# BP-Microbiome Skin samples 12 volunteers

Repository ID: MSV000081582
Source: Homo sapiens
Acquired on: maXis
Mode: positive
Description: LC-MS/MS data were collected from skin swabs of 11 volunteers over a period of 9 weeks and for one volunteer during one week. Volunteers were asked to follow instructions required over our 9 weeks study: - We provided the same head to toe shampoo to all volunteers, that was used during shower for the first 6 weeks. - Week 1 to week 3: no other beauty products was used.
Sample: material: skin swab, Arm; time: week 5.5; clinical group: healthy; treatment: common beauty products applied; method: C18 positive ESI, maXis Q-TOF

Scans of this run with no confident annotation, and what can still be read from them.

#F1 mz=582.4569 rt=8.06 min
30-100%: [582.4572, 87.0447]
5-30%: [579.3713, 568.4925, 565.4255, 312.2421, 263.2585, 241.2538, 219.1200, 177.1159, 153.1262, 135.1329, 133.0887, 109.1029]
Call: Ion formula probably C30H64NO9+. The call may need more than this one scan.

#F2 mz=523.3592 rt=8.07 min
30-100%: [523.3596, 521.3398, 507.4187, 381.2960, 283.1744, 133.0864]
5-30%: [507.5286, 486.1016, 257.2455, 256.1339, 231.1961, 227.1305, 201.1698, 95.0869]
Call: Ion formula C28H52NaO7+; adduct and structure open. Another ion of the same compound would help confirm this. Much of the strong signal is not assigned to this ion.

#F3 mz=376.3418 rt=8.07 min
30-100%: [360.3137 [C20H42NO4+ (loss of CH4)], 359.3159 [C21H43O4+ (loss of NH3)], 342.3055, 341.3051 [C21H41O3+ (loss of H2O + NH3)], 267.2668 [C18H35O+], 109.1008 [C8H13+]]
5-30%: [325.1021, 268.2765, 193.1066, 165.1641 [C12H21+], 151.0986, 137.1333 [C10H17+], 111.1159 [C8H15+], 95.0869 [C7H11+]]
Call: Ion formula probably C21H46NO4+. (p = 0.59)

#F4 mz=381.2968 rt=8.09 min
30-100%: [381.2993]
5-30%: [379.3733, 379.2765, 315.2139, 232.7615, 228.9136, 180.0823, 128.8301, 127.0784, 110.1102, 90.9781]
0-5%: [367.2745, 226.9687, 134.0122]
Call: Ion formula C21H42NaO4+; adduct and structure open. Another ion of the same compound would help confirm this.

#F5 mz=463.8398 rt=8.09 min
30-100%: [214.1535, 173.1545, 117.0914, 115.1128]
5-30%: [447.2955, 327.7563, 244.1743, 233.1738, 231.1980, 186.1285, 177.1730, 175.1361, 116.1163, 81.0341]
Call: Fragments with one fitting formula: 173.1545 C10H21O2+, 115.1128 C7H15O+. Formula: undetermined. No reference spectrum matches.

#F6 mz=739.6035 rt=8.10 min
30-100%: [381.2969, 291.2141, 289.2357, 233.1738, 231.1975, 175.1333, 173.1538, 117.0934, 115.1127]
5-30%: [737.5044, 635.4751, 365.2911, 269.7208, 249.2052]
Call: Ion formula probably C42H84NaO8+. Another ion of the same compound would help confirm this.

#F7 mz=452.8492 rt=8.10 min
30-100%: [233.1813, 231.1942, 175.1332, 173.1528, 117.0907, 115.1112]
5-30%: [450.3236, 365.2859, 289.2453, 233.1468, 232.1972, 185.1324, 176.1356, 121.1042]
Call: Formula: undetermined. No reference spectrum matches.

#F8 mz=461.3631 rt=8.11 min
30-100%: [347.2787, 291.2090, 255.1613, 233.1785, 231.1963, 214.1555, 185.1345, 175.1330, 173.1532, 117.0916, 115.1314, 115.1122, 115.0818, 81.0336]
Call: Ion formula probably C29H49O4+. A better scan would help confirm this. Much of the strong signal is not assigned to this ion.
